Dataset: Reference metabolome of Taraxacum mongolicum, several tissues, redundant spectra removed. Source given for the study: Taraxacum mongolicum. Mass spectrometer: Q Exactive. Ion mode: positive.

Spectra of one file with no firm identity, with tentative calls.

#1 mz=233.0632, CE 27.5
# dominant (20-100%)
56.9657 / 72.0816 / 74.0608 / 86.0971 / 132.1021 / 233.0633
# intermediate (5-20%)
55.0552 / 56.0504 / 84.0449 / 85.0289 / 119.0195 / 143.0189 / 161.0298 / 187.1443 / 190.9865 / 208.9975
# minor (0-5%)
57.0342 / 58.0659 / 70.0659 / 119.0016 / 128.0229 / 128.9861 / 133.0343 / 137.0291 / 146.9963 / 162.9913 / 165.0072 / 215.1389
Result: Fragments with one fitting formula: 84.0449 C4H6NO+.

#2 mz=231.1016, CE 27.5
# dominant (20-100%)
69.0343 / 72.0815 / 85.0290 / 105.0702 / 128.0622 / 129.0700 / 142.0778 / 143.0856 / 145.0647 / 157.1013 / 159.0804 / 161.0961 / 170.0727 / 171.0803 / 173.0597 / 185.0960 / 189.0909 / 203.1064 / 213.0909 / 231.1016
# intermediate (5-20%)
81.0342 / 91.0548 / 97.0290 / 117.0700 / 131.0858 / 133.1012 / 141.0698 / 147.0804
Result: Losses from the precursor: H2O to 213.0909, C2H2O to 189.0909, CH2O2 to 185.0960, C2H2O3 to 157.1013. Fragments with one fitting formula: 161.0961 C11H13O+, 159.0804 C11H11O+, 157.1013 C12H13+, 147.0804 C10H11O+, 145.0647 C10H9O+, 143.0856 C11H11+, 141.0698 C11H9+, 133.1012 C10H13+, 131.0858 C10H11+, 129.0700 C10H9+, 117.0700 C9H9+, 105.0702 C8H9+, 97.0290 C5H5O2+, 91.0548 C7H7+, 85.0290 C4H5O2+. Possible markers: 91.0548 (benzyl or tropylium).

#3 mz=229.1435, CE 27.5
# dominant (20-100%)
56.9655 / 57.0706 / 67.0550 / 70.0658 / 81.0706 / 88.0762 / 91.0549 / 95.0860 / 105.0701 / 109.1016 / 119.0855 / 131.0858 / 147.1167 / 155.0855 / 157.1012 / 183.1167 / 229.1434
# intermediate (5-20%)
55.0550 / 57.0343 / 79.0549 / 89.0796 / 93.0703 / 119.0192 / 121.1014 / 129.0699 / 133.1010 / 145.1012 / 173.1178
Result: Fragments with one fitting formula: 173.1178 C9H17O3+, 121.1014 C9H13+, 109.1016 C8H13+, 95.0860 C7H11+, 93.0703 C7H9+.
